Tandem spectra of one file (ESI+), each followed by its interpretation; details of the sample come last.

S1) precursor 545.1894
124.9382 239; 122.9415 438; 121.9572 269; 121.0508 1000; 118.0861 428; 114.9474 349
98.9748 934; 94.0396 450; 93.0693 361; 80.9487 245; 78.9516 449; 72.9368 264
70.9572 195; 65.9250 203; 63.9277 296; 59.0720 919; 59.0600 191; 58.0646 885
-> Low-mass fragments fit 121.0508 C5H5N4+, 118.0861 C5H12NO2+, 59.0600 C2H7N2+. Formula: undetermined. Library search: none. RT = 1406 s

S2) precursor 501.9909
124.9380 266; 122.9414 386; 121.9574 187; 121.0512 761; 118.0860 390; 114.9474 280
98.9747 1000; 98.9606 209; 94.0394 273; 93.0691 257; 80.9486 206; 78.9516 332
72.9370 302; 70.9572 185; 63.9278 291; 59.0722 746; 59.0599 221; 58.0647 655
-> Low-mass fragments fit 121.0512 C5H5N4+, 118.0860 C5H12NO2+. Formula: undetermined. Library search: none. RT = 1403 s

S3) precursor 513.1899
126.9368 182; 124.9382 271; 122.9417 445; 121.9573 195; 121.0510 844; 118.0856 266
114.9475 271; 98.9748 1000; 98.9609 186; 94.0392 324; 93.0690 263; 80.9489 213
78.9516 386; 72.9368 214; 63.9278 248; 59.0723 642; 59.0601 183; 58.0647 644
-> Low-mass fragments fit 121.0510 C5H5N4+, 59.0601 C2H7N2+. Formula: undetermined. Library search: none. RT = 1398 s

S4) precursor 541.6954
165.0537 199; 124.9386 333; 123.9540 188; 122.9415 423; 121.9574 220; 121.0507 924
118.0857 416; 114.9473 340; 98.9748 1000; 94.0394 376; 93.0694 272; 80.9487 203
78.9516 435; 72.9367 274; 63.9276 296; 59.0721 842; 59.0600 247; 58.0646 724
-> Reads as inorganic or metal-containing ion. (p = 0.65). RT = 1404 s

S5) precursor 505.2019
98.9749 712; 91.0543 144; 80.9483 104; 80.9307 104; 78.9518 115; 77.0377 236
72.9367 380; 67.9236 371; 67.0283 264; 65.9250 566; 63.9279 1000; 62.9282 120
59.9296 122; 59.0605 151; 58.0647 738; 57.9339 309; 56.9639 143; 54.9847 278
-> Low-mass fragments fit 91.0543 C7H7+, 59.0605 C2H7N2+. Formula: undetermined. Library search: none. RT = 1392 s

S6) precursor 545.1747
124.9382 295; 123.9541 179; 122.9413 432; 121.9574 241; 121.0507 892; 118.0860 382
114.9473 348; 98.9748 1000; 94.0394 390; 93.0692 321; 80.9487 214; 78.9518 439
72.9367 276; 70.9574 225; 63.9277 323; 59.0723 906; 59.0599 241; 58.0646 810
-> Low-mass fragments fit 121.0507 C5H5N4+, 118.0860 C5H12NO2+. Formula: undetermined. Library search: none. RT = 1405 s

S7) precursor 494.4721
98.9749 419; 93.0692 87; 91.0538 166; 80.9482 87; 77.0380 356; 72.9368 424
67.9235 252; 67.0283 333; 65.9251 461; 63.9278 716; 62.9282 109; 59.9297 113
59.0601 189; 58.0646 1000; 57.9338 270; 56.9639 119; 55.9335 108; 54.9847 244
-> Low-mass fragments fit 91.0538 C7H7+, 59.0601 C2H7N2+. Often a marker: 91.0538 (benzyl or tropylium); isomers are possible. Formula: undetermined. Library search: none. RT = 1406 s

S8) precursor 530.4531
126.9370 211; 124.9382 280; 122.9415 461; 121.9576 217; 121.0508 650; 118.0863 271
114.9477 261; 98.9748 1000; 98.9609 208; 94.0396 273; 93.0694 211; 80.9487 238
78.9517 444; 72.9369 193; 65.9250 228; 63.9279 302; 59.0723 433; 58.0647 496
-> Low-mass fragments fit 121.0508 C5H5N4+, 118.0863 C5H12NO2+, 94.0396 C4H4N3+. Formula: undetermined. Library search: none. RT = 1389 s

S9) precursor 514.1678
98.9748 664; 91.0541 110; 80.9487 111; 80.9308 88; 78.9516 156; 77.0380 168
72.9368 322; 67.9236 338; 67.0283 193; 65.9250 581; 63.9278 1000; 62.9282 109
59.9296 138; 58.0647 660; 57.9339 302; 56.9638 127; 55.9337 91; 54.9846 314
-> Low-mass fragments fit 91.0541 C7H7+, 58.0647 C3H8N+. Formula: undetermined. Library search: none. RT = 1387 s

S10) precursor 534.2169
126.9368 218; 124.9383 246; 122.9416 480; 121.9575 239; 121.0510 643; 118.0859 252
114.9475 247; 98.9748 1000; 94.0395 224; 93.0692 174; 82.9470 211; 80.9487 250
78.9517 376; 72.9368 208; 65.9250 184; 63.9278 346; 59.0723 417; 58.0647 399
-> Low-mass fragments fit 121.0510 C5H5N4+. Formula: undetermined. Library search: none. RT = 1388 s

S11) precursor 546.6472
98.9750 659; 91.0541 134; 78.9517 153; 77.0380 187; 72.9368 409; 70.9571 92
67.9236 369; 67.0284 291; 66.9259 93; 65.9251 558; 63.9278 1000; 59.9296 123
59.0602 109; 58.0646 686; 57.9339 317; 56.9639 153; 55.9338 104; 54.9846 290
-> Reads as inorganic or metal-containing ion. (p = 0.65). RT = 1389 s

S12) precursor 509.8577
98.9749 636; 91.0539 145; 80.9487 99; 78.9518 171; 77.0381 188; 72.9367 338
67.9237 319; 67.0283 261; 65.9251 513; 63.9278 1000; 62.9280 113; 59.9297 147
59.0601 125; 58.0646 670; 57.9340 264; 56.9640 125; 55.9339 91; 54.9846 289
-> Reads as inorganic or metal-containing ion. (p = 0.65). RT = 1389 s

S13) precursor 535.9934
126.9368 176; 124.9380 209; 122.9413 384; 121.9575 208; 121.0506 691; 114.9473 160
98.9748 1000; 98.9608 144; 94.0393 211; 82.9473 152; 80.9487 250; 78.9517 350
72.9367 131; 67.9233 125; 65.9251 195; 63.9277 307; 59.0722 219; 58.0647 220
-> Reads as inorganic or metal-containing ion. (p = 0.65). RT = 1374 s

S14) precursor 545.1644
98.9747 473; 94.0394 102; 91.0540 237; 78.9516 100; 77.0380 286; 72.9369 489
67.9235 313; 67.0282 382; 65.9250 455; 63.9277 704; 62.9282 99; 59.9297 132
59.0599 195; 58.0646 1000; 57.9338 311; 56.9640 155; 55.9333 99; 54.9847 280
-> Low-mass fragments fit 91.0540 C7H7+, 59.0599 C2H7N2+. Often a marker: 91.0540 (benzyl or tropylium); isomers are possible. Formula: undetermined. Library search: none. RT = 1406 s

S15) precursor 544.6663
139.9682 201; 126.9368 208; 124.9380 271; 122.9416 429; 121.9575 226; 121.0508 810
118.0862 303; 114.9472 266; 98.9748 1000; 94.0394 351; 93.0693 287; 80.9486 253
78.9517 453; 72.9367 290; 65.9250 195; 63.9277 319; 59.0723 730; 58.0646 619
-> Reads as inorganic or metal-containing ion. (p = 0.65). RT = 1398 s

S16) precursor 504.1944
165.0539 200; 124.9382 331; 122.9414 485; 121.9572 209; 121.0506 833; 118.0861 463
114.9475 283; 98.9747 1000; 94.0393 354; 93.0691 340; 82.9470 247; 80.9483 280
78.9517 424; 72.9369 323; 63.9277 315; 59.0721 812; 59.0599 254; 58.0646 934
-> Low-mass fragments fit 121.0506 C5H5N4+, 118.0861 C5H12NO2+. Formula: undetermined. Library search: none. RT = 1404 s

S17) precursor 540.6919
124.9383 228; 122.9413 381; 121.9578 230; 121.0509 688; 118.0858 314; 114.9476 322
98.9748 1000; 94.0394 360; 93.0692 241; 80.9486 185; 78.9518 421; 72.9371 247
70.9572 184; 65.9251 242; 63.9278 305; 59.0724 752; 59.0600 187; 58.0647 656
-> Reads as inorganic or metal-containing ion. (p = 0.65). RT = 1399 s

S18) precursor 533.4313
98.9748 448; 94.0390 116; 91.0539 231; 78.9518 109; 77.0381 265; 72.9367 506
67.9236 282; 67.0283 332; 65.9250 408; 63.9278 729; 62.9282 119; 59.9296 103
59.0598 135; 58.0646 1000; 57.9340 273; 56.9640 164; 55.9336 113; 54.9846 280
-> Low-mass fragments fit 91.0539 C7H7+. Often a marker: 91.0539 (benzyl or tropylium); isomers are possible. Formula: undetermined. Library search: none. RT = 1405 s

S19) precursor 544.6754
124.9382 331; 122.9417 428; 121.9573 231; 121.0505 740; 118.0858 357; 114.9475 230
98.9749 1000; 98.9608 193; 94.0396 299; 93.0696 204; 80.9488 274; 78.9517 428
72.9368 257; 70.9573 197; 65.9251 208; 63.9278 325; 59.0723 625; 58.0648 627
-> Reads as inorganic or metal-containing ion. (p = 0.65). RT = 1394 s

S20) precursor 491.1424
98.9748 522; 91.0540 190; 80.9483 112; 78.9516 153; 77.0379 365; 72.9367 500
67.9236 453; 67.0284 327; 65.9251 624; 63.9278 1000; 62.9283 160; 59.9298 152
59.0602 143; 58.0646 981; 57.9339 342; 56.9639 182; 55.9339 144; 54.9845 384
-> Low-mass fragments fit 91.0540 C7H7+, 59.0602 C2H7N2+. Often a marker: 91.0540 (benzyl or tropylium); isomers are possible. Formula: undetermined. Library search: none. RT = 1397 s

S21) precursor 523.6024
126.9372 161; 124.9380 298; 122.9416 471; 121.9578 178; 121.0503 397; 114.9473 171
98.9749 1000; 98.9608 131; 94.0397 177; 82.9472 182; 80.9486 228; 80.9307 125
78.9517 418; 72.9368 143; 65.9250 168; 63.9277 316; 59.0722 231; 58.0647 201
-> Reads as inorganic or metal-containing ion. (p = 0.65). RT = 1376 s

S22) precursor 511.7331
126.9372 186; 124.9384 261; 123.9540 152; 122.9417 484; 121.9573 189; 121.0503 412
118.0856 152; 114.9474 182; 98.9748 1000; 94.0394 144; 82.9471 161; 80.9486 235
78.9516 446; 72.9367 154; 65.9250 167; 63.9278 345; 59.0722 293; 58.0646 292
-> Reads as inorganic or metal-containing ion. (p = 0.65). RT = 1379 s

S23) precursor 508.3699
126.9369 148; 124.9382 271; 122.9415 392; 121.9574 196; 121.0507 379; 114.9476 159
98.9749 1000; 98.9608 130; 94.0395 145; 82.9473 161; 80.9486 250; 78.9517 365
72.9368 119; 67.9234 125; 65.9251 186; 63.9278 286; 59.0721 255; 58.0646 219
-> Low-mass fragments fit 121.0507 C5H5N4+. Formula: undetermined. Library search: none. RT = 1377 s

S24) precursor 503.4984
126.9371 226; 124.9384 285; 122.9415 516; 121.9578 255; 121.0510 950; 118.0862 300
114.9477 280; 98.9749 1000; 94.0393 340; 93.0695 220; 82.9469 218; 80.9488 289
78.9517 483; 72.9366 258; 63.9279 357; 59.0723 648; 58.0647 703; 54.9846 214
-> Low-mass fragments fit 121.0510 C5H5N4+, 118.0862 C5H12NO2+. Formula: undetermined. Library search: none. RT = 1394 s

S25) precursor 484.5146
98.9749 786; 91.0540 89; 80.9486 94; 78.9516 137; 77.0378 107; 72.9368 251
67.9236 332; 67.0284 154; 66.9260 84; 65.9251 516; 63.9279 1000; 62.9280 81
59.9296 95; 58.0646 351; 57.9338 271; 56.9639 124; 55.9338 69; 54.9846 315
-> Reads as inorganic or metal-containing ion. (p = 0.80). RT = 1379 s

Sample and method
Species named by the depositors: Water
Preparation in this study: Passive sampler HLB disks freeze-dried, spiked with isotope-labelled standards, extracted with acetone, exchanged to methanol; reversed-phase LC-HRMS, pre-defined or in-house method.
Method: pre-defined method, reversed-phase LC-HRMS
Material: river water passive sampler extract
Keywords: Network
Accession: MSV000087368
